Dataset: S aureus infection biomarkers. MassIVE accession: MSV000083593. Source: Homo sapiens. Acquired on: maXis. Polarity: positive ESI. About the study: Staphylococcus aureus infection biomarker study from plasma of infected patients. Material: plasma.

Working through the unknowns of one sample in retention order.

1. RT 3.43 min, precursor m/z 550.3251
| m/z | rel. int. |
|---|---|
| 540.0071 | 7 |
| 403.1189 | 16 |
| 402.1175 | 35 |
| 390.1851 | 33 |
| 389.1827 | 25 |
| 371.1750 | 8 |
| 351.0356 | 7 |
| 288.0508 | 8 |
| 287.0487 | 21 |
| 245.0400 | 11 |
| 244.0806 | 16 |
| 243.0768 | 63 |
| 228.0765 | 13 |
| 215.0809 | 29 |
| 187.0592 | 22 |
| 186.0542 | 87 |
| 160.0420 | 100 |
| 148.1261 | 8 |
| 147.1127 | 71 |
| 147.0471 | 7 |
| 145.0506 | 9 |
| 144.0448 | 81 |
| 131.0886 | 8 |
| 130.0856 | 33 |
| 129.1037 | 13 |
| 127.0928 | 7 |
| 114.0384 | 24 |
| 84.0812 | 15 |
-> Fragments with one fitting formula: 129.1037 C6H13N2O+, 84.0812 C5H10N+.

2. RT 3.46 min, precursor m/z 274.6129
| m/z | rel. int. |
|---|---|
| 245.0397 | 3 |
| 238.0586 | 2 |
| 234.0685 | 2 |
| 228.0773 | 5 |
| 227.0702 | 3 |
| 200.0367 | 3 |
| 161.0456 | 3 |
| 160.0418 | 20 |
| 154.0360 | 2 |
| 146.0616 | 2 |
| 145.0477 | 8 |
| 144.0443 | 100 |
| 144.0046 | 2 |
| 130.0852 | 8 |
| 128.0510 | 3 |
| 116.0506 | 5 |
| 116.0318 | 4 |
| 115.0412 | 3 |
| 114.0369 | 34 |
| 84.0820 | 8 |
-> No confident match or formula.

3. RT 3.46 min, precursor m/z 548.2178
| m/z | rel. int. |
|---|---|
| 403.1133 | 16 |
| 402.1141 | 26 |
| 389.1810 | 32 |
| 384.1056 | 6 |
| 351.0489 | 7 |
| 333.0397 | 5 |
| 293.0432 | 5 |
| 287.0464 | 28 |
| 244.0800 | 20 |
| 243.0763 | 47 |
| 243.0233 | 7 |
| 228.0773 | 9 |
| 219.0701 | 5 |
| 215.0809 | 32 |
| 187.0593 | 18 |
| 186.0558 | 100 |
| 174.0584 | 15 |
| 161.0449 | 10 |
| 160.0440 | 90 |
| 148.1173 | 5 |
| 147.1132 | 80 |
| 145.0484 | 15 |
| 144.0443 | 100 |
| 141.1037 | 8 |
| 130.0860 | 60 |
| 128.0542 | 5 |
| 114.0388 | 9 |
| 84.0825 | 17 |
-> Fragments with one fitting formula: 141.1037 C7H13N2O+, 84.0825 C5H10N+.

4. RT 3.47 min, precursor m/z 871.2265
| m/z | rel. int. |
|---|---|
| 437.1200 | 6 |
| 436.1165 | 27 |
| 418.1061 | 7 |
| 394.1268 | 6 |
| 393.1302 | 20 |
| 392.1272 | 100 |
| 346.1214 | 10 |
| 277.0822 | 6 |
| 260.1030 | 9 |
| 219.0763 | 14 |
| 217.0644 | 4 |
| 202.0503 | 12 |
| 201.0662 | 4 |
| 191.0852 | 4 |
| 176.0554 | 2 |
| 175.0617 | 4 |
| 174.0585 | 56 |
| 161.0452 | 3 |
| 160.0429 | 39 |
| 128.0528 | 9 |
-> Ion C38H43N6O14S2+, likely [2M+H]+ of C19H21N3O7S; structure open. Another ion of the same compound would help confirm this.
Peaks: 128.0528 C6H10NS+; 160.0429 C6H10NO2S+; 174.0585 C7H12NO2S+; 219.0763 C11H11N2O3+

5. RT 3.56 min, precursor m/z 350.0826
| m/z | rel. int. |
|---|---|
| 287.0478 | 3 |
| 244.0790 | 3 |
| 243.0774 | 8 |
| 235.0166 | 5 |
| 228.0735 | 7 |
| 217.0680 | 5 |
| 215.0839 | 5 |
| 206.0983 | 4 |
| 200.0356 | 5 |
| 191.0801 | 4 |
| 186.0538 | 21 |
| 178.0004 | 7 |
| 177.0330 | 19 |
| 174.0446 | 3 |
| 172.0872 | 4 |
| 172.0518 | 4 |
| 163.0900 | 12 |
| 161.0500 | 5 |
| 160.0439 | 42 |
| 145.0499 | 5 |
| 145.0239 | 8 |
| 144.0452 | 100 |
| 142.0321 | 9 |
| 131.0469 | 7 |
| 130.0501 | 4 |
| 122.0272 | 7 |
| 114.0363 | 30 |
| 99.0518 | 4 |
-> Ranked ion formulas (unconfirmed): C15H16N3O5S+ (score 0.21, explains 100%).

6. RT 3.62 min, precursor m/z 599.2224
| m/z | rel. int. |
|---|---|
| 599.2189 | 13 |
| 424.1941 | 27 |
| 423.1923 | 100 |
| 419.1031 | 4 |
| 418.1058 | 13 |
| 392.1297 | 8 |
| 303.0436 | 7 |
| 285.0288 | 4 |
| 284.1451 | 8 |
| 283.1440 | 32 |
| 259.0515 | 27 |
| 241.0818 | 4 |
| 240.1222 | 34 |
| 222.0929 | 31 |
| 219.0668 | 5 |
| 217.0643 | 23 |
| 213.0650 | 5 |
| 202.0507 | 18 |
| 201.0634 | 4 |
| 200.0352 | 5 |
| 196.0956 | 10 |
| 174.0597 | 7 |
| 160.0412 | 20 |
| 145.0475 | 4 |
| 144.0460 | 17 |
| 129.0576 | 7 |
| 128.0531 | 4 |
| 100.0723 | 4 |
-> Ion C30H35N2O11+, likely [M+H]+ of C30H34N2O11; structure open. A better scan would help confirm this.
Peaks: 144.0460 C9H6NO+; 160.0412 C9H6NO2+; 200.0352 C11H6NO3+; 202.0507 C11H8NO3+; 213.0650 C12H9N2O2+; 217.0643 C16H9O+; 222.0929 C15H12NO+; 240.1222 C12H18NO4+; 241.0818 C10H13N2O5+; 283.1440 C17H19N2O2+; 423.1923 C24H27N2O5+; 599.2189 C30H35N2O11+ precursor

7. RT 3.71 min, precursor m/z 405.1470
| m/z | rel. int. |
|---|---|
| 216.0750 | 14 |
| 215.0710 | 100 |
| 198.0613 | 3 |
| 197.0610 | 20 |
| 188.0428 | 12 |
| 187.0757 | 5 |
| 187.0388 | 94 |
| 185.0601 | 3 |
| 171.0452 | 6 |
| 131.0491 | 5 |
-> Ion formula probably C23H21N2O5+.
Peaks: 131.0491 C9H7O+; 171.0452 C11H7O2+; 187.0388 C11H7O3+; 187.0757 C12H11O2+; 197.0610 C13H9O2+; 215.0710 C13H11O3+

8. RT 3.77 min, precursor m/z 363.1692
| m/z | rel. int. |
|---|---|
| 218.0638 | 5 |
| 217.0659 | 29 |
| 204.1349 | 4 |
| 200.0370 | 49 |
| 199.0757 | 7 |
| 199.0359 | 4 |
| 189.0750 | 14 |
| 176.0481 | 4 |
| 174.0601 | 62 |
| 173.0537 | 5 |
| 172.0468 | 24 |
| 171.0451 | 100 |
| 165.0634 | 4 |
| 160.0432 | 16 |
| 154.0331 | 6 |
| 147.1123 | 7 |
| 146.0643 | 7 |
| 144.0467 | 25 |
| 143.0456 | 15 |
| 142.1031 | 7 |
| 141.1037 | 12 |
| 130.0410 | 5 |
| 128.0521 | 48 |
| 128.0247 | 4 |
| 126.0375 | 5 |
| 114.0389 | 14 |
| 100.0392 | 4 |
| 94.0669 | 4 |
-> Fragments with one fitting formula: 147.1123 C6H15N2O2+, 141.1037 C7H13N2O+.
